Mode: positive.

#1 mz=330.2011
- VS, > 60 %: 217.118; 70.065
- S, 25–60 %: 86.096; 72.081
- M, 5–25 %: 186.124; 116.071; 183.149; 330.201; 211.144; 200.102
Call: C15H28N3O5+; most likely C15H27N3O5 as [M+H]+. No structure assigned. Retention 1.0 min.
Chance of each structure for C15H27N3O5 [M+H]+: Ile-Pro-Thr, CCC(C)C(N)C(=O)N1CCCC1C(=O)NC(C(=O)O)C(C)O 0.07; Leu-Pro-Thr, CC(C)CC(N)C(=O)N1CCCC1C(=O)NC(C(=O)O)C(C)O 0.03; other 0.90
Annotated peaks: 70.065 C4H8N+; 72.081 C4H10N+; 86.096 C5H12N+; 116.071 C5H10NO2+; 183.149 C10H19N2O+ (C5H9NO4 lost); 186.124 C8H16N3O2+ (C7H12O3 lost); 200.102 C8H14N3O3+ (C7H14O2 lost); 211.144 C11H19N2O2+ (C4H9NO3 lost); 217.118 C9H17N2O4+ (C6H11NO lost); 330.201 C15H28N3O5+ (precursor)

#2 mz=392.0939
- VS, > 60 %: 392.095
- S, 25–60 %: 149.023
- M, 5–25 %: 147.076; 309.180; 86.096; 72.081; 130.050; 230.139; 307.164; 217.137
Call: Fragments with one fitting formula: 130.050 C5H8NO3+, 86.096 C5H12N+, 72.081 C4H10N+. No confident formula. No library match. Retention 1.0 min.

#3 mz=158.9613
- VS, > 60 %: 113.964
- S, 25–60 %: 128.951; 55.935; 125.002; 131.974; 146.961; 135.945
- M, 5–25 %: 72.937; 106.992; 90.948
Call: Reads as inorganic or metal-containing ion. Retention 0.8 min.

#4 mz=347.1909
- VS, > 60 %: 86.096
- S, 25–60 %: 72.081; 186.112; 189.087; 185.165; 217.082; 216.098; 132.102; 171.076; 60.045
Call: C14H27N4O6+; most likely C14H26N4O6 as [M+H]+. No structure assigned. Retention 0.8 min.
Annotated peaks: 60.045 C2H6NO+; 72.081 C4H10N+; 86.096 C5H12N+; 132.102 C6H14NO2+; 171.076 C7H11N2O3+ (C7H16N2O3 lost); 185.165 C10H21N2O+ (C4H6N2O5 lost); 186.112 C9H16NO3+ (C5H11N3O3 lost); 189.087 C7H13N2O4+ (C7H14N2O2 lost); 216.098 C8H14N3O4+ (C6H13NO2 lost); 217.082 C8H13N2O5+ (C6H14N2O lost)

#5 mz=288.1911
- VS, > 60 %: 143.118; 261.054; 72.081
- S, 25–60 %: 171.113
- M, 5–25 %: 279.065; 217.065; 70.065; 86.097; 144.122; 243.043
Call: [M+H]+ of C13H25N3O4; a weak lead is Ala-Val-Val, CC(N)C(=O)NC(C(=O)NC(C(=O)O)C(C)C)C(C)C or something close to it. Retention 1.0 min.
Chance of each structure for C13H25N3O4 [M+H]+: Ala-Val-Val, CC(N)C(=O)NC(C(=O)NC(C(=O)O)C(C)C)C(C)C 0.53; other 0.47
Annotated peaks: 70.065 C4H8N+; 72.081 C4H10N+; 86.097 C5H12N+; 143.118 C7H15N2O+ (C6H11NO3 lost); 171.113 C8H15N2O2+ (C5H11NO2 lost)

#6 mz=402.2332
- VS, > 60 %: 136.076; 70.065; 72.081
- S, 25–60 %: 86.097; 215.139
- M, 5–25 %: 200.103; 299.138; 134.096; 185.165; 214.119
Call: Fragments with one fitting formula: 134.096 C9H12N+, 86.097 C5H12N+, 72.081 C4H10N+, 70.065 C4H8N+. No confident formula. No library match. Retention 0.8 min.

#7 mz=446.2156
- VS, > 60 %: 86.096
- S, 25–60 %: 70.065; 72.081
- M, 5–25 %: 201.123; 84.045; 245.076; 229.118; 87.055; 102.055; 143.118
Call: Fragments with one fitting formula: 102.055 C4H8NO2+, 87.055 C3H7N2O+, 86.096 C5H12N+, 84.045 C4H6NO+, 72.081 C4H10N+, 70.065 C4H8N+. No confident formula. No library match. Retention 0.9 min.

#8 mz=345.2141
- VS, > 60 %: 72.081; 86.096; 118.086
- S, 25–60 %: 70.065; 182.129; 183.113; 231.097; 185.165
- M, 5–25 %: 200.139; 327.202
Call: [M+H]+ of C15H28N4O5; a weak lead is Gln-Val-Val, CC(C)C(NC(=O)C(NC(=O)C(N)CCC(N)=O)C(C)C)C(=O)O or something close to it. Retention 0.8 min.
Chance of each structure for C15H28N4O5 [M+H]+: Gln-Val-Val, CC(C)C(NC(=O)C(NC(=O)C(N)CCC(N)=O)C(C)C)C(=O)O 0.39; other 0.61
Annotated peaks: 70.065 C4H8N+; 72.081 C4H10N+; 86.096 C5H12N+; 118.086 C5H12NO2+; 182.129 C9H16N3O+ (C6H13NO4 lost); 183.113 C9H15N2O2+ (C6H14N2O3 lost); 185.165 C10H21N2O+ (C5H8N2O4 lost); 200.139 C9H18N3O2+ (C6H11NO3 lost); 231.097 C9H15N2O5+ (C6H14N2 lost); 327.202 C15H27N4O4+ (H2O lost)

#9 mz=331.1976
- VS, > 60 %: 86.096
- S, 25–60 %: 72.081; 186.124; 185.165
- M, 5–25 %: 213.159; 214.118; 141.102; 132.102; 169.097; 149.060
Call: [M+H]+ of C14H26N4O5; a weak lead is Asn-Val-Val, CC(C)C(NC(=O)C(NC(=O)C(N)CC(N)=O)C(C)C)C(=O)O or something close to it. Likely class: Polypeptides. Retention 0.8 min.
Chance of each structure for C14H26N4O5 [M+H]+: Asn-Val-Val, CC(C)C(NC(=O)C(NC(=O)C(N)CC(N)=O)C(C)C)C(=O)O 0.37; other 0.63
Annotated peaks: 72.081 C4H10N+; 86.096 C5H12N+; 132.102 C6H14NO2+ (C8H13N3O3 lost); 141.102 C7H13N2O+ (C7H14N2O4 lost); 149.060 C9H9O2+ (C5H18N4O3 lost); 169.097 C8H13N2O2+ (C6H14N2O3 lost); 185.165 C10H21N2O+ (C4H6N2O4 lost); 186.124 C8H16N3O2+ (C6H11NO3 lost); 213.159 C11H21N2O2+ (C3H6N2O3 lost); 214.118 C9H16N3O3+ (C5H11NO2 lost)

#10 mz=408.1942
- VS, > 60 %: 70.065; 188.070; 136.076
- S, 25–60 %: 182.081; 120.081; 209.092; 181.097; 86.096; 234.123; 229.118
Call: Ion formula probably C16H30N3O9+. This scan alone may not settle the call. Retention 0.9 min.
Annotated peaks: 70.065 C4H8N+; 86.096 C5H12N+; 120.081 C8H10N+; 136.076 C8H10NO+; 181.097 C9H13N2O2+; 182.081 C9H12NO3+; 188.070 C11H10NO2+; 209.092 C10H13N2O3+ (C6H17NO6 lost); 229.118 C10H17N2O4+ (C6H13NO5 lost); 234.123 C14H18O3+•

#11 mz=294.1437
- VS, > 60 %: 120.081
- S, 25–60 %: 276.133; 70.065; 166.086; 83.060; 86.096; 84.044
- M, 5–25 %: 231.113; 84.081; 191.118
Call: [M+H]+ of C14H19N3O4; a weak lead is Gln-Phe, NC(=O)CCC(N)C(=O)NC(Cc1ccccc1)C(=O)O or something close to it. Likely class: Carboxylic acids and derivatives. Retention 1.0 min.
Chance of each structure for C14H19N3O4 [M+H]+: Gln-Phe, NC(=O)CCC(N)C(=O)NC(Cc1ccccc1)C(=O)O 0.62; other 0.38
Annotated peaks: 70.065 C4H8N+; 83.060 C4H7N2+; 84.044 C4H6NO+; 84.081 C5H10N+; 86.096 C5H12N+; 120.081 C8H10N+ (C6H10N2O4 lost); 166.086 C9H12NO2+ (C5H8N2O2 lost); 191.118 C11H15N2O+ (C3H5NO3 lost); 231.113 C13H15N2O2+ (CH5NO2 lost); 276.133 C14H18N3O3+ (H2O lost)

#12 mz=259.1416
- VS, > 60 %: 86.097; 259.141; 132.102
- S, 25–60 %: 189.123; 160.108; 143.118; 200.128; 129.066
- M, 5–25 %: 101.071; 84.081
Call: C13H20N2NaO2+; most likely C13H20N2O2 as [M+Na]+. No structure assigned. This ion alone may not settle the call. Retention 0.9 min.
Annotated peaks: 84.081 C5H10N+ (C8H10NNaO2 lost); 86.097 C5H12N+ (C8H8NNaO2 lost); 101.071 C4H9N2O+ (C9H11NaO lost); 129.066 C5H9N2O2+ (C8H11Na lost); 132.102 C6H14NO2+ (C7H6NNa lost); 143.118 C7H15N2O+ (C6H5NaO lost); 200.128 C11H17N2Na+•; 259.141 C13H20N2NaO2+ (precursor)

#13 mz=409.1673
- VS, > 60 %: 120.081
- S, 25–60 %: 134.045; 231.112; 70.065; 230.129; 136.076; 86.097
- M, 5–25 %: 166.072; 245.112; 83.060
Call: Fragments with one fitting formula: 120.081 C8H10N+, 86.097 C5H12N+, 83.060 C4H7N2+, 70.065 C4H8N+. No confident formula. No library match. Retention 0.8 min.

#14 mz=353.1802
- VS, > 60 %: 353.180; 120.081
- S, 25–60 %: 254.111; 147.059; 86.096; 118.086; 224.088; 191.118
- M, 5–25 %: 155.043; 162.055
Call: [M+Na]+ of C14H26N4O5; a weak lead is Asn-Val-Val, CC(C)C(NC(=O)C(NC(=O)C(N)CC(N)=O)C(C)C)C(=O)O or something close to it. This ion alone may not settle the call. Retention 0.8 min.
Annotated peaks: 86.096 C5H12N+; 118.086 C5H12NO2+; 120.081 C8H10N+; 155.043 C4H8N2NaO3+ (C10H18N2O2 lost); 162.055 C9H8NO2+ (C5H18N3NaO3 lost); 191.118 C11H15N2O+ (C3H11N2NaO4 lost); 224.088 C9H15NNaO4+ (C5H11N3O lost); 254.111 C9H17N3NaO4+ (C5H9NO lost); 353.180 C14H26N4NaO5+ (precursor)

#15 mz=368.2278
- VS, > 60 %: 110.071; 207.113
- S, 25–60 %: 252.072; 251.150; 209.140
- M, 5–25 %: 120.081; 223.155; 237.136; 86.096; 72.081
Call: [M+H]+ of C17H29N5O4; a weak lead is CC(C)CC(N)C(=O)NC(Cc1cnc[nH]1)C(=O)NC(C(=O)O)C(C)C or something close to it. Retention 0.8 min.
Annotated peaks: 72.081 C4H10N+; 86.096 C5H12N+; 110.071 C5H8N3+; 120.081 C8H10N+; 207.113 C11H15N2O2+ (C6H15N3O2 lost); 209.140 C10H17N4O+ (C7H13NO3 lost); 223.155 C11H19N4O+ (C6H11NO3 lost); 251.150 C12H19N4O2+ (C5H11NO2 lost)

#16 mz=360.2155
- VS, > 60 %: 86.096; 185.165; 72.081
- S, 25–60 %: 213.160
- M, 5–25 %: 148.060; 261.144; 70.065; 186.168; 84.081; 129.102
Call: [M+H]+ of C16H29N3O6; a weak lead is Leu-Val-Glu, CC(C)CC(N)C(=O)NC(C(=O)NC(CCC(=O)O)C(=O)O)C(C)C or something close to it. Likely class: Polypeptides. Retention 0.8 min.
Chance of each structure for C16H29N3O6 [M+H]+: Leu-Val-Glu, CC(C)CC(N)C(=O)NC(C(=O)NC(CCC(=O)O)C(=O)O)C(C)C 0.08; Val-Leu-Glu, CC(C)CC(NC(=O)C(N)C(C)C)C(=O)NC(CCC(=O)O)C(=O)O 0.06; other 0.86
Annotated peaks: 70.065 C4H8N+; 72.081 C4H10N+; 84.081 C5H10N+; 86.096 C5H12N+; 129.102 C6H13N2O+; 148.060 C5H10NO4+; 185.165 C10H21N2O+ (C6H9NO5 lost); 213.160 C11H21N2O2+ (C5H9NO4 lost); 261.144 C11H21N2O5+ (C5H9NO lost)

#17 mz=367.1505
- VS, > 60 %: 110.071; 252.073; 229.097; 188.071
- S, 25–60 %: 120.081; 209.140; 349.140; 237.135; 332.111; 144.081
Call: Composition C17H23N2O7+; not identified further. Retention 0.8 min.
Annotated peaks: 120.081 C8H10N+; 144.081 C10H10N+; 188.071 C11H10NO2+ (C6H13NO5 lost); 209.140 C12H19NO2+•; 229.097 C13H13N2O2+ (C4H10O5 lost); 252.073 C11H12N2O5+•; 332.111 C17H18NO6+ (H2O + NH3 lost); 349.140 C17H21N2O6+ (H2O lost)

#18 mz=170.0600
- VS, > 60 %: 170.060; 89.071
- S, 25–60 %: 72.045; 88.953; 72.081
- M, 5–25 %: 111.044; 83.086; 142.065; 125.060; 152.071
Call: Ion formula probably C11H8NO+. This spectrum alone may not be enough to confirm it. Much of the strong signal is not assigned to this ion. Retention 0.9 min.

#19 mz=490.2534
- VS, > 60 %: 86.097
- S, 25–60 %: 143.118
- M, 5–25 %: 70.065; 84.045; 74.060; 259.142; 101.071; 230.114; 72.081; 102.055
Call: C20H36N5O9+; most likely C20H35N5O9 as [M+H]+. No structure assigned. This scan alone may not settle the call. Retention 0.9 min.
Annotated peaks: 70.065 C4H8N+; 72.081 C4H10N+; 74.060 C3H8NO+; 84.045 C4H6NO+; 86.097 C5H12N+; 101.071 C4H9N2O+; 102.055 C4H8NO2+; 143.118 C7H15N2O+; 230.114 C9H16N3O4+

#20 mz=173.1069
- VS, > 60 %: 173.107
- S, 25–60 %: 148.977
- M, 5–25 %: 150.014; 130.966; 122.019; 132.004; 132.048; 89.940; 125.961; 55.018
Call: No confident formula. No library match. Retention 0.8 min.

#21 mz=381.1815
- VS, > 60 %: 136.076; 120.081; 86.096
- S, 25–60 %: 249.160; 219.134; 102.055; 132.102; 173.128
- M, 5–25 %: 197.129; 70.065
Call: Fragments with one fitting formula: 120.081 C8H10N+, 102.055 C4H8NO2+, 86.096 C5H12N+, 70.065 C4H8N+. No confident formula. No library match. Retention 1.0 min.

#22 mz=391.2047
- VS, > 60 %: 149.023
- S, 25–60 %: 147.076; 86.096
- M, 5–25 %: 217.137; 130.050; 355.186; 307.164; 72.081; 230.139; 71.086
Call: Mass differences fit 2 H2O to 355.186. Fragments with one fitting formula: 130.050 C5H8NO3+, 86.096 C5H12N+, 72.081 C4H10N+, 71.086 C5H11+. Formula candidates: C21H31N2O3S+, score 0.18. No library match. Retention 0.9 min.

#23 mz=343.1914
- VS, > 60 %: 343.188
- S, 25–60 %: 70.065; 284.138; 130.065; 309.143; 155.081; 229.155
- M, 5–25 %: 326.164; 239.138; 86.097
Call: Mass differences fit NH3 to 326.164. Fragments with one fitting formula: 130.065 C9H8N+, 86.097 C5H12N+, 70.065 C4H8N+. No confident formula. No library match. Retention 1.0 min.

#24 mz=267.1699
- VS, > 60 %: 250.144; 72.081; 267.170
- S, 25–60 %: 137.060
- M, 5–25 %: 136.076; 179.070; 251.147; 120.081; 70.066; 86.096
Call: Likely COc1cc(CCC(=O)NCCCCN)ccc1O (C14H22N2O3, [M+H]+). Likely class: Phenols. Retention 0.9 min.
Chance of each structure for C14H22N2O3 [M+H]+: COc1cc(CCC(=O)NCCCCN)ccc1O 0.75; other 0.25
Annotated peaks: 70.066 C4H8N+ (C10H15NO3 lost); 72.081 C4H10N+ from *CCCCN; 86.096 C5H12N+ (C9H11NO3 lost); 120.081 C8H10N+ (C6H13NO3 lost); 136.076 C8H10NO+ (C6H13NO2 lost); 137.060 C8H9O2+ from *Cc1ccc(O)c(OC)c1; 179.070 C10H11O3+ from *C(=O)CCc1ccc(O)c(OC)c1; 250.144 C14H20NO3+ (NH3 lost); 267.170 C14H23N2O3+ (precursor)

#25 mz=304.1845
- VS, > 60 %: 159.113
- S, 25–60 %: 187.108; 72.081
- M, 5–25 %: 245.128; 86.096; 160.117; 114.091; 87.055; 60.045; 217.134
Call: [M+H]+ of C13H25N3O5; a weak lead is Ser-Val-Val, CC(C)C(NC(=O)C(NC(=O)C(N)CO)C(C)C)C(=O)O or something close to it. Retention 0.9 min.
Chance of each structure for C13H25N3O5 [M+H]+: Ser-Val-Val, CC(C)C(NC(=O)C(NC(=O)C(N)CO)C(C)C)C(=O)O 0.64; other 0.36
Annotated peaks: 60.045 C2H6NO+; 72.081 C4H10N+; 86.096 C5H12N+; 87.055 C3H7N2O+; 114.091 C6H12NO+ (C7H14N2O4 lost); 159.113 C7H15N2O2+ (C6H11NO3 lost); 187.108 C8H15N2O3+ (C5H11NO2 lost)

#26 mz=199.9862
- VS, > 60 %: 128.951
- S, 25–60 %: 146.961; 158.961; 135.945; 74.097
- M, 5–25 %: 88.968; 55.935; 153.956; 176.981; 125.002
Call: Reads as inorganic or metal-containing ion. Retention 0.9 min.

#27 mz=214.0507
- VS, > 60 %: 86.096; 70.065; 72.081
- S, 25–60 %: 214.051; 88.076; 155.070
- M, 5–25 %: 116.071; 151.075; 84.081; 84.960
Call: No confident formula. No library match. Retention 0.8 min.

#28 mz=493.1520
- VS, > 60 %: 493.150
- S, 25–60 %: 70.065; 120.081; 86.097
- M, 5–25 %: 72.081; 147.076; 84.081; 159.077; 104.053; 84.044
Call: Fragments with one fitting formula: 120.081 C8H10N+, 86.097 C5H12N+, 84.081 C5H10N+, 84.044 C4H6NO+, 72.081 C4H10N+, 70.065 C4H8N+. No confident formula. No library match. Retention 0.8 min.

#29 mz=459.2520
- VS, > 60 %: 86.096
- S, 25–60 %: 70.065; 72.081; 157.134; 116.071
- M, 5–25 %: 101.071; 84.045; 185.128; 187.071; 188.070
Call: C19H35N6O7+; most likely C19H34N6O7 as [M+H]+. No structure assigned. This scan alone may not settle the call. Retention 1.0 min.
Annotated peaks: 70.065 C4H8N+; 72.081 C4H10N+; 84.045 C4H6NO+; 86.096 C5H12N+; 101.071 C4H9N2O+; 116.071 C5H10NO2+; 157.134 C8H17N2O+; 185.128 C9H17N2O2+; 187.071 C7H11N2O4+; 188.070 C11H10NO2+

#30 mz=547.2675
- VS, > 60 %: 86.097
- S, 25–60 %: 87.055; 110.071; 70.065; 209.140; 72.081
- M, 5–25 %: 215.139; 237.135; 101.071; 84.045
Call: Fragments with one fitting formula: 101.071 C4H9N2O+, 87.055 C3H7N2O+, 86.097 C5H12N+, 84.045 C4H6NO+, 72.081 C4H10N+, 70.065 C4H8N+. No confident formula. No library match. Retention 0.9 min.

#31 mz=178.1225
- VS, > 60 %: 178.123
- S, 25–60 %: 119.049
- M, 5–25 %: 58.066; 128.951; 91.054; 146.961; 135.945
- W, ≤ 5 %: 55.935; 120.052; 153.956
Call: Likely trimethyl(phenacyl)azanium, C[N+](C)(C)CC(=O)c1ccccc1 (C11H16NO, [M]+). Retention 0.9 min.
Chance of each structure for C11H16NO [M]+: trimethyl(phenacyl)azanium, C[N+](C)(C)CC(=O)c1ccccc1 0.75; other 0.25
Annotated peaks: 58.066 C3H8N+ dimethyliminium; 91.054 C7H7+ (C4H9NO lost); 119.049 C8H7O+ from *CC(=O)c1ccccc1; 178.123 C11H16NO+ (precursor)

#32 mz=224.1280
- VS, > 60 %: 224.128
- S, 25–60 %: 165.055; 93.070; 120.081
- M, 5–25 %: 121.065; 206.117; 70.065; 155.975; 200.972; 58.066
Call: Ion formula probably C12H18NO3+. Retention 0.7 min.
Annotated peaks: 58.066 C3H8N+ (C9H10O3 lost); 70.065 C4H8N+ (C8H10O3 lost); 93.070 C7H9+ (C5H9NO3 lost); 120.081 C8H10N+ (C4H8O3 lost); 121.065 C8H9O+ (C4H9NO2 lost); 165.055 C9H9O3+ (C3H9N lost); 206.117 C12H16NO2+ (H2O lost); 224.128 C12H18NO3+ (precursor)

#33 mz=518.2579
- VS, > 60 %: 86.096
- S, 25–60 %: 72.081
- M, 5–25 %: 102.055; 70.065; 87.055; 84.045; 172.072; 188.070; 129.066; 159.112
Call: Fragments with one fitting formula: 129.066 C5H9N2O2+, 102.055 C4H8NO2+, 87.055 C3H7N2O+, 86.096 C5H12N+, 84.045 C4H6NO+, 72.081 C4H10N+, 70.065 C4H8N+. No confident formula. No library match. Retention 0.9 min.

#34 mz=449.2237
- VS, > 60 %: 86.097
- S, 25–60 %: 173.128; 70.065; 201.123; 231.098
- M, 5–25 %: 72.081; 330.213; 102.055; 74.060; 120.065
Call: Ion formula probably C18H33N4O9+. Retention 0.8 min.
Annotated peaks: 70.065 C4H8N+; 72.081 C4H10N+; 74.060 C3H8NO+; 86.097 C5H12N+; 102.055 C4H8NO2+; 120.065 C4H10NO3+; 173.128 C8H17N2O2+; 201.123 C9H17N2O3+; 231.098 C9H15N2O5+

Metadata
Organism: Mus musculus
Acquired on: Q Exactive
Preparation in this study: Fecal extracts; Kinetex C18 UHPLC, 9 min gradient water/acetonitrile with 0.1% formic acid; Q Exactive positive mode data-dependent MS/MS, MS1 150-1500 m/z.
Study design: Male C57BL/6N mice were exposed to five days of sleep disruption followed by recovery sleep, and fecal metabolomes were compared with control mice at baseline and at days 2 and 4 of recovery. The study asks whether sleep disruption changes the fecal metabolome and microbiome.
Sample metadata: material: feces; method: C18 UHPLC, Q Exactive, positive mode; strain: C57BL/6N
Dataset: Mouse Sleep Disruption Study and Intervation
